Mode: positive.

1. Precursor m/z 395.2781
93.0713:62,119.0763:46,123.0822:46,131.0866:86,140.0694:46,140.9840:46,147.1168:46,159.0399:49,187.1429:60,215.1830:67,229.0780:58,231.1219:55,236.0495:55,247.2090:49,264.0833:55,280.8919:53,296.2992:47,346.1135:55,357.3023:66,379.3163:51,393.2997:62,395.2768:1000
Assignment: Best ion formula, uncertain: C23H39O5+. tR 485 s.

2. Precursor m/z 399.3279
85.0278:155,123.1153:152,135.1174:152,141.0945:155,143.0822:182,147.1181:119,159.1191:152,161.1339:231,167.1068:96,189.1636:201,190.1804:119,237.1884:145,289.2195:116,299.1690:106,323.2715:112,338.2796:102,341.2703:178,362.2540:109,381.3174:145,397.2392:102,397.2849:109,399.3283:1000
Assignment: Best ion formula, uncertain: C27H43O2+. tR 486 s.

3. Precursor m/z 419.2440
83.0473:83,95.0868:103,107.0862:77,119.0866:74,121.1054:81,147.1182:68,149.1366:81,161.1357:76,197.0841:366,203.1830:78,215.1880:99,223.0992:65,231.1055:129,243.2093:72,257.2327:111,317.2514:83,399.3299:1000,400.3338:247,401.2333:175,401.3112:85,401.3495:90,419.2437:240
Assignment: Best ion formula, uncertain: C24H35O6+. A better scan would help confirm this. Some main peaks are unassigned, so the spectrum may be mixed. tR 487 s.

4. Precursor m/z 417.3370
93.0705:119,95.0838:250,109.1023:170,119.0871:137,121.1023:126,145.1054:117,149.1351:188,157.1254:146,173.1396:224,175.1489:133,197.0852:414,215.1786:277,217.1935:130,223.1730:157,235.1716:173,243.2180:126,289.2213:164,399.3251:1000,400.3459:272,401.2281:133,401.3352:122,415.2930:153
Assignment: The ion is C27H45O3+. tR 488 s.

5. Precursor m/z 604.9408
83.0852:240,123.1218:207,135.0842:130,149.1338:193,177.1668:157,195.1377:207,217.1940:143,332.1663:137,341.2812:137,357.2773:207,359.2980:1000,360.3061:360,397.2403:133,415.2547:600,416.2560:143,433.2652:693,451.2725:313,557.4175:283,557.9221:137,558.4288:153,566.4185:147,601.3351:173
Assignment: Low-mass fragments fit 149.1338 C11H17+, 83.0852 C6H11+. tR 489 s.

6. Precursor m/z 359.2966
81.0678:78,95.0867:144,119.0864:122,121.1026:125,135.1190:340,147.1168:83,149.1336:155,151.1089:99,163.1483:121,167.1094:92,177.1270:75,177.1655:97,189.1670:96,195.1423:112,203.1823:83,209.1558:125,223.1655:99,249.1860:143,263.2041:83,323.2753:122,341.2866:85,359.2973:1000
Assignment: Best ion formula, uncertain: C24H39O2+. Estimated probability 0.86. tR 490 s.
Peaks: 359.2973 C24H39O2+ (precursor) | 341.2866 C24H37O+ | 323.2753 C24H35+ | 249.1860 C16H25O2+ | 177.1655 C13H21+ | 177.1270 C12H17O+ | 163.1483 C12H19+ | 149.1336 C11H17+ | 147.1168 C11H15+ | 121.1026 C9H13+ | 119.0864 C9H11+ | 95.0867 C7H11+

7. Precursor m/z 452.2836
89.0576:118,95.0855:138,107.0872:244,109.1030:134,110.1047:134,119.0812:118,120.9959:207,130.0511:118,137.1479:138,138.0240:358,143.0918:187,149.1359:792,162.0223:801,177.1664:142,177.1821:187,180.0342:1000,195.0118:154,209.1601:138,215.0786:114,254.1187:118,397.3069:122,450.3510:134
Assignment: Best ion formula, uncertain: C25H42NO4S+. A better scan would help confirm this. tR 493 s.

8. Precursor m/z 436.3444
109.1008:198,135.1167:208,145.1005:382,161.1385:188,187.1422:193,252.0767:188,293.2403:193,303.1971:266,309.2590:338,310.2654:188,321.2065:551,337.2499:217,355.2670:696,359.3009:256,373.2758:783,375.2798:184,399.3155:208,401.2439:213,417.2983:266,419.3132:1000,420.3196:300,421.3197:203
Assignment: Best ion formula, uncertain: C26H46NO4+. Estimated probability 0.71. tR 493 s.
Peaks: 419.3132 C26H43O4+ | 373.2758 C24H37O3+ | 337.2499 C24H33O+ | 321.2065 C19H29O4+ | 309.2590 C23H33+ | 145.1005 C11H13+ | 135.1167 C10H15+ | 109.1008 C8H13+

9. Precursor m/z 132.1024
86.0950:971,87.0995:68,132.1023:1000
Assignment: [M+H]+ of C6H13NO2; a weak lead is Leucine, CC(C)CC(N)C(=O)O or something close to it. Class: Carboxylic acids and derivatives. Estimated probability 0.60. tR 494 s.
Candidates for C6H13NO2 [M+H]+, with the chance of each: Leucine, CC(C)CC(N)C(=O)O: 0.60 | Isoleucine, CCC(C)C(N)C(=O)O: 0.09 | other: 0.31
Peaks: 132.1023 C6H14NO2+ (precursor) | 86.0950 C5H12N+

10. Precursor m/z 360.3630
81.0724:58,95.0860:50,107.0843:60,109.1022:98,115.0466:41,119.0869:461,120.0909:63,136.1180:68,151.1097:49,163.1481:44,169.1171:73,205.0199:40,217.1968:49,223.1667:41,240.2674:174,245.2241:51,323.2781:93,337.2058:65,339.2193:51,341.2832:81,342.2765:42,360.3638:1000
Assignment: Best ion formula, uncertain: C25H46N+. Estimated probability 0.60. tR 499 s.
Peaks: 360.3638 C25H46N+ (precursor) | 245.2241 C18H29+ | 240.2674 C16H34N+ | 217.1968 C16H25+ | 163.1481 C12H19+ | 119.0869 C9H11+ | 109.1022 C8H13+ | 107.0843 C8H11+ | 95.0860 C7H11+

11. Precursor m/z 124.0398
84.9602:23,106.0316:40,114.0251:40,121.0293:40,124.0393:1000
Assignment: Best ion formula, uncertain: C6H6NO2+. tR 499 s.

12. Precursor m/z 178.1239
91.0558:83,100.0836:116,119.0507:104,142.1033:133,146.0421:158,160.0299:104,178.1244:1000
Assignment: The ion is C11H16NO+. A better scan would help confirm this. tR 501 s.

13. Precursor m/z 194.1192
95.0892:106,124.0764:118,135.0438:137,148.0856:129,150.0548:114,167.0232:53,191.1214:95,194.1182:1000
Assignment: The ion is C11H16NO2+. A better scan would help confirm this. tR 503 s.

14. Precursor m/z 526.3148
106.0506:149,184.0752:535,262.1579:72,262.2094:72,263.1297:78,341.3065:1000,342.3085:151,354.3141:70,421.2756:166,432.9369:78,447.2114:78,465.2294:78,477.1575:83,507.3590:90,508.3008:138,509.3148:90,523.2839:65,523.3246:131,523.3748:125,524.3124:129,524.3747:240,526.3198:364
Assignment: Tentatively the lipid LPS 18:0 (C24H48NO9P, [M+H]+). Estimated probability 0.65. tR 505 s.
Peaks: 508.3008 C24H47NO8P+ | 341.3065 C21H41O3+ | 184.0752 C12H10NO+ | 106.0506 C3H8NO3+

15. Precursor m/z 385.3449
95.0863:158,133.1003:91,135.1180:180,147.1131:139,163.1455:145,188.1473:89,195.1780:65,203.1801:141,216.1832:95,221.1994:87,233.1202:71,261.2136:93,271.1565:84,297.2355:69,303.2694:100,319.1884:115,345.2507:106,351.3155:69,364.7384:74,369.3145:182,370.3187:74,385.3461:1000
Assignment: Best ion formula, uncertain: C27H45O+. tR 509 s.

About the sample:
Species: Mus musculus
Acquired on: maXis
Preparation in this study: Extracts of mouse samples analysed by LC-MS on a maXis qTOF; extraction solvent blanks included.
Model: MUP-uPA
Dataset: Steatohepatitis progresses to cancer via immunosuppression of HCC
Tags: HCC, NAFLD, NASH
